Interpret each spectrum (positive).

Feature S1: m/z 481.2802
strong (>30%): 481.2794 [C26H41O8+ precursor] 463.2685 [C26H39O7+ (H2O lost)]
medium (5-30%): 464.2726 445.2598 [C26H37O6+ (2 H2O lost)] 427.2469 [C26H35O5+ (3 H2O lost)] 421.2610 [C24H37O6+ (C2H4O2 lost)] 409.2388 [C26H33O4+ (H8O4 lost)] 99.0439 [C5H7O2+]
weak (<5%): 367.1888 139.0757 [C8H11O2+]
ID: Ion C26H41O8+, likely [M+H]+ of C26H40O8; structure open. Estimated probability 0.78. RT 3.8 min.

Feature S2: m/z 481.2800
strong (>30%): 481.2794 [C26H41O8+ precursor] 463.2697 [C26H39O7+ (H2O lost)]
medium (5-30%): 464.2733 445.2593 [C26H37O6+ (2 H2O lost)] 427.2491 [C26H35O5+ (3 H2O lost)] 421.2589 [C24H37O6+ (C2H4O2 lost)] 409.2373 [C26H33O4+ (H8O4 lost)] 99.0448 [C5H7O2+]
weak (<5%): 428.2525 367.2266 [C24H31O3+ (C2H10O5 lost)]
ID: Ion C26H41O8+, likely [M+H]+ of C26H40O8; structure open. Estimated probability 0.80. RT 3.8 min.

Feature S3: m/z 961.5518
strong (>30%): 925.5290 [C52H77O14+ (2 H2O lost)] 503.2614 482.2827 481.2786 [C26H41O8+] 464.2715 463.2688 [C26H39O7+]
medium (5-30%): 926.5342 504.2653 445.2581 [C26H37O6+] 427.2454
ID: Tentative composition C52H81O16+. Estimated probability 0.51. RT 3.8 min.

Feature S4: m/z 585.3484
strong (>30%): 215.1285 [C11H19O4+]
medium (5-30%): 567.3315 559.1843 391.2282 347.2061 [C17H31O7+] 260.1568 259.1525 216.1305 133.0883 89.0598 [C4H9O2+]
ID: Ion C27H53O13+, likely [M+H]+ of C27H52O13; structure open. This scan alone may not settle the call. Estimated probability 0.77. RT 3.9 min.
Candidates for C27H52O13 [M+H]+, with the chance of each: C#CCOCCOCCOCCOCCOCCOCCOCCOCCOCCOCCOCCOCCO 35% | other 65%

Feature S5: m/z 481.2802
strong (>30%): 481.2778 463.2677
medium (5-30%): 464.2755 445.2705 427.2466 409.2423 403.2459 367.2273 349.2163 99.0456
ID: Tentative composition C26H41O8+. This scan alone may not settle the call. RT 3.9 min.

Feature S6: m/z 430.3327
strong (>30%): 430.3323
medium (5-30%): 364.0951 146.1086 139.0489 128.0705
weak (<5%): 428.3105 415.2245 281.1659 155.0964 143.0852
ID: Tentative composition C27H44NO3+. RT 3.9 min.

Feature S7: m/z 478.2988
strong (>30%): 478.2988 [C27H44NO4S+ precursor] 380.3310 [C27H42N+ (H2O4S lost)]
medium (5-30%): 399.3441 398.3380 381.3358
weak (<5%): 459.2548 400.3517 382.3321 265.1634 197.1318
ID: Tentative composition C27H44NO4S+. Likely class: Steroids and steroid derivatives. Estimated probability 0.63. RT 3.9 min.

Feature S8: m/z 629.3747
strong (>30%): 215.1283 [C11H19O4+]
medium (5-30%): 612.3657 303.1802 [C15H27O6+] 259.1557 216.1284 177.1152 133.0865 [C6H13O3+] 91.0788 90.0651 89.0593 [C4H9O2+]
ID: Tentative composition C29H57O14+. Estimated probability 0.62. RT 3.9 min.
Candidates for C29H56O14 [M+H]+, with the chance of each: C#CCOCCOCCOCCOCCOCCOCCOCCOCCOCCOCCOCCOCCOCCO 42% | other 58%

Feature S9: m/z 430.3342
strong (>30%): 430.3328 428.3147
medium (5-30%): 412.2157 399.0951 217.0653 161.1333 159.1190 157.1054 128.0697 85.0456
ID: Small ions: 161.1333 C12H17+. RT 3.9 min.

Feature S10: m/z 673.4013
strong (>30%): 215.1272 [C11H19O4+]
medium (5-30%): 673.3940 [C31H61O15+ precursor] 655.3947 391.2454 347.2111 303.1789 259.1510 216.1355 177.1126 [C8H17O4+] 133.0856 [C6H13O3+]
ID: Tentative composition C31H61O15+. This scan alone may not settle the call. Estimated probability 0.80. RT 3.9 min.

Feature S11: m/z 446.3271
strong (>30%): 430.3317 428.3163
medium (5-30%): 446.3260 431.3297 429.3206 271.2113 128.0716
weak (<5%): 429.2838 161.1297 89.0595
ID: Ion formula C27H44NO4+; adduct and structure open. This scan alone may not settle the call. RT 3.9 min.

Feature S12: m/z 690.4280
strong (>30%): 690.4279 [C31H64NO15+ precursor] 215.1286 [C11H19O4+]
medium (5-30%): 687.2993 673.4029 [C31H61O15+ (NH3 lost)] 656.4154 655.3890 [C31H59O14+ (H2O + NH3 lost)] 347.2293 303.1819 [C15H27O6+] 133.0877 89.0614
ID: Ion C31H64NO15+, likely [M+NH4]+ of C31H60O15; structure open. This scan alone may not settle the call. Estimated probability 0.88. RT 3.9 min.
Candidates for C31H60O15 [M+NH4]+, with the chance of each: O=C(O)CCCCCCCC(=O)OCCOCCOCCOCCOCCOCCOCCOCCOCCOCCOCCO (in silico) 16% | other 84%

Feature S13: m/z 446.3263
strong (>30%): 430.3303 428.3165 [C27H42NO3+ (H2O lost)]
medium (5-30%): 446.3254 [C27H44NO4+ precursor] 431.3338 429.3193 271.2068 [C19H27O+ (C8H17NO3 lost)] 128.0693
weak (<5%): 346.1339 255.2062 189.1657
ID: Ion formula C27H44NO4+; adduct and structure open. This scan alone may not settle the call. Estimated probability 0.95. RT 4.0 min.

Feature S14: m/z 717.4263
strong (>30%): 215.1283 [C11H19O4+]
medium (5-30%): 717.4232 [C33H65O16+ precursor] 700.4185 699.4184 [C33H63O15+ (H2O lost)] 567.3359 347.2089 303.1768 259.1549 [C13H23O5+] 216.1345 89.0611
ID: Ion C33H65O16+, likely [M+H]+ of C33H64O16; structure open. This scan alone may not settle the call. Estimated probability 0.89. RT 4.0 min.
Candidates for C33H64O16 [M+H]+, with the chance of each: O=C(O)CCCCCCCC(=O)OCCOCCOCCOCCOCCOCCOCCOCCOCCOCCOCCOCCO (in silico) 7% | O=C(CCCCCCCC(=O)OCCOCCOCCOCCOCCOCCO)OCCOCCOCCOCCOCCOCCO (in silico) 3% | other 90%

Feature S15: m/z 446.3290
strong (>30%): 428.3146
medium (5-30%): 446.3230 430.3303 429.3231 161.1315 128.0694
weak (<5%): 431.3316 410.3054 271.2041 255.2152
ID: Tentative composition C27H44NO4+. This scan alone may not settle the call. RT 4.0 min.

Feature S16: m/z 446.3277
strong (>30%): 428.3163 [C27H42NO3+ (H2O lost)]
medium (5-30%): 446.3339 430.3289 429.3181 128.0696
weak (<5%): 431.3302 271.2104 173.1281 161.1306 147.1177
ID: Ion formula C27H44NO4+; adduct and structure open. This scan alone may not settle the call. Estimated probability 0.95. RT 4.0 min.

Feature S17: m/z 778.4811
strong (>30%): 778.4794 [C35H72NO17+ precursor] 215.1277 [C11H19O4+]
medium (5-30%): 743.4346 347.2127 303.1821 260.1572 259.1545 [C13H23O5+] 216.1289 177.1116 [C8H17O4+] 89.0594 [C4H9O2+]
ID: Ion C35H72NO17+, likely [M+NH4]+ of C35H68O17; structure open. This scan alone may not settle the call. Estimated probability 0.90. RT 4.0 min.
Candidates for C35H68O17 [M+NH4]+, with the chance of each: O=C(O)CCCCCCCC(=O)OCCOCCOCCOCCOCCOCCOCCOCCOCCOCCOCCOCCOCCO (in silico) 16% | other 84%

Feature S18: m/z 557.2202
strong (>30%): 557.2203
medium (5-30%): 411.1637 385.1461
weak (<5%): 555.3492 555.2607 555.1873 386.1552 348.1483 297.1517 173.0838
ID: Neutral losses: C6H10O4 to 411.1637. RT 4.0 min.

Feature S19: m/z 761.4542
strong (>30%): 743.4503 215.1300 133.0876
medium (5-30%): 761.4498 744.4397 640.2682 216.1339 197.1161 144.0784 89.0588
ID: Ion formula C35H69O17+; adduct and structure open. This scan alone may not settle the call. Some main peaks are unassigned, so the spectrum may be mixed. RT 4.0 min.

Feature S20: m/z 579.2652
strong (>30%): 561.2546 [C26H41O13+ (H2O lost)] 433.2067 [C20H33O10+ (C6H10O4 lost)] 345.1553 [C16H25O8+] 217.1075 [C10H17O5+] 173.0818 [C8H13O4+] 155.0707 [C8H11O3+]
medium (5-30%): 434.2113 389.1785 235.1179 [C10H19O6+] 218.1118
ID: Ion C26H43O14+, likely [M+H]+ of C26H42O14; structure open. Estimated probability 0.70. RT 4.0 min.
Candidates for C26H42O14 [M+H]+, with the chance of each: O=C(O)CCCCC(=O)OCCOCCOC(=O)CCCCC(=O)OCCOCCOC(=O)CCCCC(=O)O (in silico) 18% | other 82%

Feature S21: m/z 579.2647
strong (>30%): 561.2539 [C26H41O13+ (H2O lost)] 433.2061 [C20H33O10+ (C6H10O4 lost)] 217.1073 [C10H17O5+] 173.0814 [C8H13O4+] 155.0707 [C8H11O3+]
medium (5-30%): 562.2570 434.2075 389.1812 [C18H29O9+ (C8H14O5 lost)] 345.1551 [C16H25O8+] 218.1109
ID: Ion C26H43O14+, likely [M+H]+ of C26H42O14; structure open. Estimated probability 0.70. RT 4.0 min.
Candidates for C26H42O14 [M+H]+, with the chance of each: O=C(O)CCCCC(=O)OCCOCCOC(=O)CCCCC(=O)OCCOCCOC(=O)CCCCC(=O)O (in silico) 18% | other 82%

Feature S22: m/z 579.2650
strong (>30%): 561.2539 [C26H41O13+ (H2O lost)] 433.2071 [C20H33O10+ (C6H10O4 lost)] 389.1798 [C18H29O9+ (C8H14O5 lost)] 217.1070 [C10H17O5+] 173.0811 [C8H13O4+] 155.0710 [C8H11O3+]
medium (5-30%): 577.3196 434.2105 345.1551 [C16H25O8+] 235.1177 [C10H19O6+]
ID: Ion C26H43O14+, likely [M+H]+ of C26H42O14; structure open. Estimated probability 0.70. RT 4.0 min.
Candidates for C26H42O14 [M+H]+, with the chance of each: O=C(O)CCCCC(=O)OCCOCCOC(=O)CCCCC(=O)OCCOCCOC(=O)CCCCC(=O)O (in silico) 18% | other 82%

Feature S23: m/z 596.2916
strong (>30%): 561.2539 [C26H41O13+ (H2O + NH3 lost)] 433.2058 [C20H33O10+ (C6H13NO4 lost)] 217.1073 [C10H17O5+] 173.0813 [C8H13O4+] 155.0717
medium (5-30%): 596.2844 562.2562 451.2161 389.1793 345.1537 [C16H25O8+]
ID: Ion C26H46NO14+, likely [M+NH4]+ of C26H42O14; structure open. Likely class: Carboxylic acids and derivatives. Estimated probability 0.90. RT 4.0 min.
Candidates for C26H42O14 [M+NH4]+, with the chance of each: O=C(O)CCCCC(=O)OCCOCCOC(=O)CCCCC(=O)OCCOCCOC(=O)CCCCC(=O)O (in silico) 19% | other 81%

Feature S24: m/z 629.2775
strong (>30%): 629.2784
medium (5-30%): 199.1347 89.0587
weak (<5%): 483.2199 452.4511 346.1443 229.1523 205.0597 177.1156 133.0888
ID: Neutral losses: C6H10O4 to 483.2199. RT 4.1 min.

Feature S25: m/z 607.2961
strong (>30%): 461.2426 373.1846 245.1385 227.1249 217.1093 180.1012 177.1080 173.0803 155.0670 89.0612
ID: No confident match or formula. RT 4.1 min.

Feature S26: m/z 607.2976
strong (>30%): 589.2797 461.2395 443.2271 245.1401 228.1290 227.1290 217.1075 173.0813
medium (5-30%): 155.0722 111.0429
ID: Neutral losses: C6H10O4 to 461.2395. Small ions: 173.0813 C8H13O4+. RT 4.1 min.

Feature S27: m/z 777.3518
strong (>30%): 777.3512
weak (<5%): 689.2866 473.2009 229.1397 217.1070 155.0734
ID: Ion formula C34H58NaO18+; adduct and structure open. Another ion of the same compound would help confirm this. RT 4.2 min.

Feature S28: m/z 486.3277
strong (>30%): 143.1069 [C8H15O2+]
medium (5-30%): 486.3234 [C22H48NO10+ precursor] 469.3034 [C22H45O10+ (NH3 lost)] 144.1114 133.0884
weak (<5%): 483.2319 470.3070 275.1894 147.9373 89.0595
ID: Tentative composition C22H48NO10+. Another ion of the same compound would help confirm this. Estimated probability 0.70. RT 4.2 min.

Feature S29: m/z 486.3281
strong (>30%): 143.1073 [C8H15O2+]
medium (5-30%): 486.3261 [C22H48NO10+ precursor] 483.2369 469.2992 144.1090 133.0856 [C6H13O3+] 89.0613
weak (<5%): 484.2490 470.3098 439.2800
ID: Tentative composition C22H48NO10+. Another ion of the same compound would help confirm this. Estimated probability 0.76. RT 4.2 min.

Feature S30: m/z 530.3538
strong (>30%): 143.1069 [C8H15O2+]
medium (5-30%): 530.3525 [C24H52NO11+ precursor] 528.3015 514.3337 513.3306 177.1123 [C8H17O4+] 144.1103 133.0879
weak (<5%): 481.2468 231.1745 [C16H23O+]
ID: Ion C24H52NO11+, likely [M+NH4]+ of C24H48O11; structure open. Likely class: Fatty Acyls. This scan alone may not settle the call. Estimated probability 0.92. RT 4.3 min.
Candidates for C24H48O11 [M+NH4]+, with the chance of each: CCCCCC(=O)OCCOCCOCCOCCOCCOCCOCCOCCOCCO 39% | CCC(C)CC(=O)OCCOCCOCCOCCOCCOCCOCCOCCOCCO (in silico) 6% | other 55%

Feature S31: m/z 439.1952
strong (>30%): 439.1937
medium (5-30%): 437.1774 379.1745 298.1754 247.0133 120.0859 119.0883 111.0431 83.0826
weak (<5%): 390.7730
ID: Tentative composition C20H32NaO9+. This scan alone may not settle the call. RT 4.3 min.

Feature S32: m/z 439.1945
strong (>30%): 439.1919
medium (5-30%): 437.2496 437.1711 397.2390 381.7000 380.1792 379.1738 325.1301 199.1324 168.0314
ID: Neutral losses: C2H4O2 to 379.1738. RT 4.3 min.

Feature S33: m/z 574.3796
strong (>30%): 574.3788 [C26H56NO12+ precursor] 143.1067 [C8H15O2+]
medium (5-30%): 557.3516 177.1107 144.1116 133.0855 [C6H13O3+] 89.0595 [C4H9O2+]
weak (<5%): 571.2383 558.3485 [C25H52NO12+ (CH4 lost)] 199.1269
ID: [M+NH4]+ of C26H52O12; best candidate, uncertain: CCCCCC(=O)OCCOCCOCCOCCOCCOCCOCCOCCOCCOCCO. Likely class: Fatty Acyls. Estimated probability 0.68. RT 4.3 min.
Candidates for C26H52O12 [M+NH4]+, with the chance of each: CCCCCC(=O)OCCOCCOCCOCCOCCOCCOCCOCCOCCOCCO 68% | CCC(C)(C)C(=O)OCCOCCOCCOCCOCCOCCOCCOCCOCCOCCO 4% | other 28%

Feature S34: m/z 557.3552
strong (>30%): 143.1066 [C8H15O2+]
medium (5-30%): 557.3549 [C26H53O12+ precursor] 177.1143 144.1103 133.0871 [C6H13O3+] 89.0616
weak (<5%): 541.3041 275.1828 187.1331 174.1430
ID: Ion formula C26H53O12+; adduct and structure open. This scan alone may not settle the call. Estimated probability 0.96. RT 4.3 min.
Candidates for C26H52O12 [M+H]+, with the chance of each: CCC(C)(C)C(=O)OCCOCCOCCOCCOCCOCCOCCOCCOCCOCCO 11% | CCCCCC(=O)OCCOCCOCCOCCOCCOCCOCCOCCOCCOCCO 3% | other 86%

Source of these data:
Species: Homo sapiens
MS platform: maXis
Study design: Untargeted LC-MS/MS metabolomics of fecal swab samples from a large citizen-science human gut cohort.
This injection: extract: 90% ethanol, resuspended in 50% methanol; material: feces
Study: AmericanGut3K dataset
Keywords: Fecal
